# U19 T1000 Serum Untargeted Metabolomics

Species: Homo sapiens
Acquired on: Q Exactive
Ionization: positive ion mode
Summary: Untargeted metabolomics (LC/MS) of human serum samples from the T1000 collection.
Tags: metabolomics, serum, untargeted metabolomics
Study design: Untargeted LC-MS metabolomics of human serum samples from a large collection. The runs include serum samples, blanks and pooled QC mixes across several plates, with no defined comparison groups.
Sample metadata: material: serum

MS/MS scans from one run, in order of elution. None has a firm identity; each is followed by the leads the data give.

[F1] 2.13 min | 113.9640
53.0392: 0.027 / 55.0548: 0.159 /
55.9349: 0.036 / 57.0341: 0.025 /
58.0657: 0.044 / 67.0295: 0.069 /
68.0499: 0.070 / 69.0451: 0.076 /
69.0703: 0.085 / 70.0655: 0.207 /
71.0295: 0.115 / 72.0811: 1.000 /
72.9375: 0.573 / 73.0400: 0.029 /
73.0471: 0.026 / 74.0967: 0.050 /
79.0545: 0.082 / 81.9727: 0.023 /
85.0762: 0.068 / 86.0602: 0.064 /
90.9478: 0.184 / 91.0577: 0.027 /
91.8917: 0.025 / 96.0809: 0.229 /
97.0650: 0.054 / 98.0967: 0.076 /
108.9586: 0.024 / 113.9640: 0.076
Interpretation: Probably not a sample metabolite as such: iron adduct ion, FeC2H4NO+. A better scan would help confirm this. Estimated probability 0.95.

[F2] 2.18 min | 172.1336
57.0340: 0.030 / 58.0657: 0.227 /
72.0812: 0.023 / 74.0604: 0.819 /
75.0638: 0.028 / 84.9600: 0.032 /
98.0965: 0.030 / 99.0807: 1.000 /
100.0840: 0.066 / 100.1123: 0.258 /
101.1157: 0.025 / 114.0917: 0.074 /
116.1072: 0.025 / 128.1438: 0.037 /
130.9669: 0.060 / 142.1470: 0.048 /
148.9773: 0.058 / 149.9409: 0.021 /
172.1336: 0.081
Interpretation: Likely formula C9H17NO2 ([M+H]+, ion C9H18NO2+). Estimated probability 0.86.

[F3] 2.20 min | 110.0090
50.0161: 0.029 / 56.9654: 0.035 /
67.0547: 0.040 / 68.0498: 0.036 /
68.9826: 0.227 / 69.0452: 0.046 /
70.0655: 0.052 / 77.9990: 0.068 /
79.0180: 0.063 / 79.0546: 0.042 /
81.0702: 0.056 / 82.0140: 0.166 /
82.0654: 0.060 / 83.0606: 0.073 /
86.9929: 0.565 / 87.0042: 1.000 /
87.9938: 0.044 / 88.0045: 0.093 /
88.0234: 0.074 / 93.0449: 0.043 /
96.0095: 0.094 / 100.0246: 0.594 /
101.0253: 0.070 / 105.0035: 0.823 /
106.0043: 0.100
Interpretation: Probably not a sample metabolite as such: magnesium adduct ion, MgC3H4NO2+. Estimated probability 0.96.

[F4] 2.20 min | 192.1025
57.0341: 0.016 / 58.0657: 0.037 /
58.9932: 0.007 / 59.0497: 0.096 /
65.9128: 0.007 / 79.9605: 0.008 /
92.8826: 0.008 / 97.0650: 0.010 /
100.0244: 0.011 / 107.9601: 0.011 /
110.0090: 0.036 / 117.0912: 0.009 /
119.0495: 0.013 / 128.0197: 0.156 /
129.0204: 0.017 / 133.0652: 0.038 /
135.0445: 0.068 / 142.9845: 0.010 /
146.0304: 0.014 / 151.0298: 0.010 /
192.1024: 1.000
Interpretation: Composition C11H14NO2+; not identified further. This ion alone may not settle the call. Estimated probability 0.97.

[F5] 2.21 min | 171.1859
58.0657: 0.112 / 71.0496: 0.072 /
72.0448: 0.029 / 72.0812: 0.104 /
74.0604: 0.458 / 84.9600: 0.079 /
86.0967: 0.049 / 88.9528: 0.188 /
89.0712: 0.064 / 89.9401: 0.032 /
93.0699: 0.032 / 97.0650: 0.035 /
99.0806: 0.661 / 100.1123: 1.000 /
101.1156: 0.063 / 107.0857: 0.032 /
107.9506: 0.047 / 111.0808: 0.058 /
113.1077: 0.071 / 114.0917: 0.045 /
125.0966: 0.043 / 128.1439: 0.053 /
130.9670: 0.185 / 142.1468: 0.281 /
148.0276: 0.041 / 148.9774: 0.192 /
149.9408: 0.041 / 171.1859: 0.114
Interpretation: Likely formula C10H22N2 ([M+H]+, ion C10H23N2+). Much of the strong signal is not assigned to this ion.

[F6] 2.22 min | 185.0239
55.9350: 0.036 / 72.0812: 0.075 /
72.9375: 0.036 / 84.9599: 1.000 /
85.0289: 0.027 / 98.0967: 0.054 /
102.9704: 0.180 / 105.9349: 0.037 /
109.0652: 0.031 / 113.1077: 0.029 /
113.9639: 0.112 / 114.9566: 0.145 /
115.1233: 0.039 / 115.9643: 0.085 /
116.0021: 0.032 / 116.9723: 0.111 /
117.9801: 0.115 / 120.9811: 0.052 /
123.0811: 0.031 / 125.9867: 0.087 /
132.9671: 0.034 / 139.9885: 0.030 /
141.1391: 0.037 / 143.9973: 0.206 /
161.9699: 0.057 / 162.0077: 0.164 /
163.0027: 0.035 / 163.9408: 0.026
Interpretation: Likely inorganic or metal-containing ion. Estimated probability 0.80.

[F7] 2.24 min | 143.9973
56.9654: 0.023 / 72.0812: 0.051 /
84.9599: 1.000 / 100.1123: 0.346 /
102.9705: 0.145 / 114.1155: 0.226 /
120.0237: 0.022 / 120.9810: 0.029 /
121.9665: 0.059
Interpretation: Not annotated.

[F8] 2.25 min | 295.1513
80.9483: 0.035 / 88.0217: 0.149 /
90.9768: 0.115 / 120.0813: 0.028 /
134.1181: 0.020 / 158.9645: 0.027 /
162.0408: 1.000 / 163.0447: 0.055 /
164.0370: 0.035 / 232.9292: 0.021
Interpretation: Candidate ion formulas, none certain: C12H27N2O2S2+ 0.36.

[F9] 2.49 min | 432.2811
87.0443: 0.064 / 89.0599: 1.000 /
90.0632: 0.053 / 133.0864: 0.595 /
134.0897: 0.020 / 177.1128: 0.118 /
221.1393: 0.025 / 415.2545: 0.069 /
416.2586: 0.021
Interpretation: Likely Nonaethylene glycol, OCCOCCOCCOCCOCCOCCOCCOCCOCCO (C18H38O10, [M+NH4]+). Likely class: Organooxygen compounds. Estimated probability 0.87.
Ranked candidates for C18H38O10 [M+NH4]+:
  Nonaethylene glycol, OCCOCCOCCOCCOCCOCCOCCOCCOCCO: 0.87
  other: 0.13

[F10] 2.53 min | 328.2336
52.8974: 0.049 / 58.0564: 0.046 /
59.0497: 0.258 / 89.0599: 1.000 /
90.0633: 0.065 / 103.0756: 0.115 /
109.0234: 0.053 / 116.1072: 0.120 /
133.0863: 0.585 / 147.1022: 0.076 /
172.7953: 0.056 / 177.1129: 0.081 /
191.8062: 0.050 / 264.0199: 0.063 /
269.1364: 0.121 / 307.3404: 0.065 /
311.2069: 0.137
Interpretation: Precursor loses NH3 to 311.2069. Tentatively COCCOCCOCCOCCOCCOCCOC (C14H30O7, [M+NH4]+). Likely class: Organooxygen compounds. Estimated probability 0.59.
Ranked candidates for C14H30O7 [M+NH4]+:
  COCCOCCOCCOCCOCCOCCOC: 0.59
  other: 0.41

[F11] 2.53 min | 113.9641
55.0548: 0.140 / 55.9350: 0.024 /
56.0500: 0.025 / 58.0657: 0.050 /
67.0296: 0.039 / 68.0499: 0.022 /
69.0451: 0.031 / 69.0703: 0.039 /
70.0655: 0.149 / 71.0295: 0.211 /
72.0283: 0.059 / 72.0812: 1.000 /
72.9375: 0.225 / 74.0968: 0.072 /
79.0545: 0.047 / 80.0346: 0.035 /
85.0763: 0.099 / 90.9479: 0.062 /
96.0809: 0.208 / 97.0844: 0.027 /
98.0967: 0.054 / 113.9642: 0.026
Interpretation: Unassigned.

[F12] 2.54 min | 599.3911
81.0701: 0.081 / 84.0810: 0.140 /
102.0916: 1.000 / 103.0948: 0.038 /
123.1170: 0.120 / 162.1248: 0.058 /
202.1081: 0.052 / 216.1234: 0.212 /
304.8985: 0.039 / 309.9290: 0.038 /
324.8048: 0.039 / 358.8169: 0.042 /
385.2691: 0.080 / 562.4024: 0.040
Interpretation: By mass alone: 123.1170 C9H15+, 102.0916 C5H12NO+, 84.0810 C5H10N+, 81.0701 C6H9+. Candidate ion formulas, none certain: C31H55N2O9+ 0.41.

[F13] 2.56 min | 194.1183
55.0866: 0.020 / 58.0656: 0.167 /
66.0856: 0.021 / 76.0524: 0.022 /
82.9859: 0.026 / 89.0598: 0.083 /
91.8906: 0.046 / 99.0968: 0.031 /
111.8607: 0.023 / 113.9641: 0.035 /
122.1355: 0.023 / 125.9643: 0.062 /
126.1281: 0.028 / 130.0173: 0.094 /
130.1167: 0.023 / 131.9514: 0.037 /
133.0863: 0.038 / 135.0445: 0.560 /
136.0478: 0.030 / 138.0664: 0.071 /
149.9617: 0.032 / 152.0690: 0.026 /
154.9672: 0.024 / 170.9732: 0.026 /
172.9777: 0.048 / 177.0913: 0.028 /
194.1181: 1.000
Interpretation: Precursor loses C3H9N to 135.0445. Best ion formula, uncertain: C11H16NO2+. Estimated probability 0.66.
Ranked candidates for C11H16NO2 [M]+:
  (3-carboxyphenyl)methyl-trimethylazanium, C[N+](C)(C)Cc1cccc(C(=O)O)c1: 0.39
  (4-carboxyphenyl)methyl-trimethylazanium, C[N+](C)(C)Cc1ccc(C(=O)O)cc1: 0.05
  other: 0.56

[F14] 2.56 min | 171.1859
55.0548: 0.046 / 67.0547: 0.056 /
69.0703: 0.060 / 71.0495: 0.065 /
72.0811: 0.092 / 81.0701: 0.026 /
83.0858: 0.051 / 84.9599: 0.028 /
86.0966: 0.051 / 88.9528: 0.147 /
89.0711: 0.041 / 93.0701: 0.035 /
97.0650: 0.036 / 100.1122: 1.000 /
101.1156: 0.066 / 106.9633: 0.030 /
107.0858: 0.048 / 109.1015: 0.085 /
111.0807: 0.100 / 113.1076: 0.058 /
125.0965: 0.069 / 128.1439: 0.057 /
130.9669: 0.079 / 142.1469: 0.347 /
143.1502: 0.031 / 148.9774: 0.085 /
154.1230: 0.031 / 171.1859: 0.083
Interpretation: Likely formula C10H22N2 ([M+H]+, ion C10H23N2+). Estimated probability 0.86.

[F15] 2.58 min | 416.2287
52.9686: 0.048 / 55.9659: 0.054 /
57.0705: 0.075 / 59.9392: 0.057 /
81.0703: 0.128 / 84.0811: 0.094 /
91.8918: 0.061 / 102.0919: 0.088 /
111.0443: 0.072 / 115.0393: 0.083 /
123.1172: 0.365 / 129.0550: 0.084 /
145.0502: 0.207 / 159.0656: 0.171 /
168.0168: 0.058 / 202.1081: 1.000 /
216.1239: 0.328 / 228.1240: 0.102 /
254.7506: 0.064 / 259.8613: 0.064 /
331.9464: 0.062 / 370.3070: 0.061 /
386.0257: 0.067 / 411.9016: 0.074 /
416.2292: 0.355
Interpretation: Likely formula C20H33NO8 ([M+H]+, ion C20H34NO8+). Estimated probability 0.89.

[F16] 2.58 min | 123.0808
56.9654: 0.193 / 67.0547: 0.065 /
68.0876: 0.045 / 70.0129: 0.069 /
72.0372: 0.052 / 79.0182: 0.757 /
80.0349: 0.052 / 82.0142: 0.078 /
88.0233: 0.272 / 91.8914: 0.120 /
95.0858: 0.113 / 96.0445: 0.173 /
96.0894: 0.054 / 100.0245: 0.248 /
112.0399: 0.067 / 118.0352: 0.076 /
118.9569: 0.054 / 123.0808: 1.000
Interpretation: Precursor loses CO to 95.0858. Likely formula C8H10O ([M+H]+, ion C8H11O+).

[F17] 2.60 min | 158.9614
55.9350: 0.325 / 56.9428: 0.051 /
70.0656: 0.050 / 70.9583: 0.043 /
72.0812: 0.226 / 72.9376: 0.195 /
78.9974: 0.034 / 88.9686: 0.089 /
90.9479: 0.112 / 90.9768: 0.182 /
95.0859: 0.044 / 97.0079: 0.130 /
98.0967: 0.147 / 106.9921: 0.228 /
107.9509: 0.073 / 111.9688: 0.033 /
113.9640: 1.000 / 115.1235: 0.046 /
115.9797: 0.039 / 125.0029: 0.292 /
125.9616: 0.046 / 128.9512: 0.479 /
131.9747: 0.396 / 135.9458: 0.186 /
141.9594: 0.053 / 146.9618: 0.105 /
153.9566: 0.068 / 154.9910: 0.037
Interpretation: Likely inorganic or metal-containing ion. Estimated probability 0.80.

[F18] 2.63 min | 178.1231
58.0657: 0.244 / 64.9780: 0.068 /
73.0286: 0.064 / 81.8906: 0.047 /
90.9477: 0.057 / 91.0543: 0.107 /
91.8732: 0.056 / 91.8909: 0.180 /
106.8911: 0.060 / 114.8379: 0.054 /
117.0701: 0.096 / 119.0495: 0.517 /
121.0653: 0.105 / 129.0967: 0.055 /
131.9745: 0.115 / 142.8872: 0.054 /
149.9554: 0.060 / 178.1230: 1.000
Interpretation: Precursor loses C3H9N to 119.0495. Likely formula C11H15NO ([M+H]+, ion C11H16NO+). A better scan would help confirm this. Estimated probability 0.89.

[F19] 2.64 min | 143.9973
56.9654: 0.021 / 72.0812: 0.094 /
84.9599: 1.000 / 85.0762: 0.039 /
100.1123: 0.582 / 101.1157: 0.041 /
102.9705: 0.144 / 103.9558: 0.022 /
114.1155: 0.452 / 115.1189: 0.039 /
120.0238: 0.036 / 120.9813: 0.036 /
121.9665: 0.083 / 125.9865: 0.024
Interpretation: No annotation.
